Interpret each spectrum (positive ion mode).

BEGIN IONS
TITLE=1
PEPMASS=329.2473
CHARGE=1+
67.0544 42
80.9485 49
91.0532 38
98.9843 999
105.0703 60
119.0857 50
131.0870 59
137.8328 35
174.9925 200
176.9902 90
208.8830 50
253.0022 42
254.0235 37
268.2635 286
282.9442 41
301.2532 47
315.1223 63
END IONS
Ion formula C22H33O2+; adduct and structure open. This scan alone may not settle the call. The spectrum may be mixed. Elutes at 807 s. Collision energy 32.

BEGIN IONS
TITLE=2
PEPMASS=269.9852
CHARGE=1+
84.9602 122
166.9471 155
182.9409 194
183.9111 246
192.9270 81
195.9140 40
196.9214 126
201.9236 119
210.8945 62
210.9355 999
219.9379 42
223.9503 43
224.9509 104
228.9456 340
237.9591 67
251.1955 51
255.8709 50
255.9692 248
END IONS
Reads as inorganic or metal-containing ion. Estimated probability 0.80. Elutes at 807 s. Collision energy 32.

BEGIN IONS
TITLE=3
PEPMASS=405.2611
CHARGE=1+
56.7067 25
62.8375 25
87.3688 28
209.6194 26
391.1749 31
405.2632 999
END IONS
Ion formula probably C22H38NaO5+. This scan alone may not settle the call. Elutes at 807 s. Collision energy 32.

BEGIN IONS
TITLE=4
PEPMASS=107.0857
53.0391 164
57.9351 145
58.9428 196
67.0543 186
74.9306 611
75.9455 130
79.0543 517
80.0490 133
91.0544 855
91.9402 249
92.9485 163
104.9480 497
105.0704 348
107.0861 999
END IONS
Ion formula C8H11+; adduct and structure open. Elutes at 806 s. Collision energy 32.

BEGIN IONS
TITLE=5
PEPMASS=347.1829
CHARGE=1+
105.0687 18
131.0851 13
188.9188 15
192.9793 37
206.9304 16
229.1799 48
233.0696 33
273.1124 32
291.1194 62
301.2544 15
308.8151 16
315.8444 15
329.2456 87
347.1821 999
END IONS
Neutral losses: C4H8 to 291.1194. By mass alone: 131.0851 C10H11+. No confident formula. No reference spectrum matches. Elutes at 807 s. Collision energy 32.

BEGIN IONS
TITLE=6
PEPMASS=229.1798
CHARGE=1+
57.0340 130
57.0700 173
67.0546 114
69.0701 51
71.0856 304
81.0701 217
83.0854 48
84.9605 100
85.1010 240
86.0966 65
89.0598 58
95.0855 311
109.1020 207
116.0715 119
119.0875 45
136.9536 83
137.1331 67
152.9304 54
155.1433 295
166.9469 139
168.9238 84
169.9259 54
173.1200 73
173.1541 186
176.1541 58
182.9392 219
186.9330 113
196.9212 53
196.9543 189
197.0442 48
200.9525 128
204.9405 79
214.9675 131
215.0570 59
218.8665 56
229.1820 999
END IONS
By mass alone: 173.1541 C10H21O2+, 155.1433 C10H19O+, 137.1331 C10H17+, 95.0855 C7H11+, 89.0598 C4H9O2+, 85.1010 C6H13+, 83.0854 C6H11+, 81.0701 C6H9+, 71.0856 C5H11+, 69.0701 C5H9+, 67.0546 C5H7+, 57.0700 C4H9+, 57.0340 C3H5O+. Often a marker: 89.0598 (polyethylene glycol unit); isomers are possible. No confident formula. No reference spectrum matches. The spectrum may be mixed. Elutes at 807 s. Collision energy 32.

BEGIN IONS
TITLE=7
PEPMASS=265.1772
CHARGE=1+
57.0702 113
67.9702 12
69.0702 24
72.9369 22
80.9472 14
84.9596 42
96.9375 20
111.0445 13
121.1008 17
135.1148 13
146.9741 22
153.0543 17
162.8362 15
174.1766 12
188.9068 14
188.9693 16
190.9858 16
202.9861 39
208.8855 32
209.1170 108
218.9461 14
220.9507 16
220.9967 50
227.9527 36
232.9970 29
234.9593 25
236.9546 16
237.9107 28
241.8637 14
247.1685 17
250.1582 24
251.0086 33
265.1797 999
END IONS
By mass alone: 69.0702 C5H9+, 57.0702 C4H9+. No confident formula. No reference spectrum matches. The spectrum may be mixed. Elutes at 808 s. Collision energy 32.

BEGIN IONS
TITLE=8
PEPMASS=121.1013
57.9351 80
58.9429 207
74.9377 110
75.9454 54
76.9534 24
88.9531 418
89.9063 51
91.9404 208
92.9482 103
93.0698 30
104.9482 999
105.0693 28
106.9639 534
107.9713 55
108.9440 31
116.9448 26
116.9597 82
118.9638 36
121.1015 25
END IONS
Ion formula C9H13+; adduct and structure open. Possibly formed in the source. Some main peaks are unassigned, so the spectrum may be mixed. The spectrum may be mixed. Elutes at 806 s. Collision energy 32.

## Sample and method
Organism or sample type: Homo sapiens
MS platform: Thermo Q Exactive HF-X Orbitrap
Material: seminal plasma
Birth outcome: Live birth
Clinical group: low semen quality
This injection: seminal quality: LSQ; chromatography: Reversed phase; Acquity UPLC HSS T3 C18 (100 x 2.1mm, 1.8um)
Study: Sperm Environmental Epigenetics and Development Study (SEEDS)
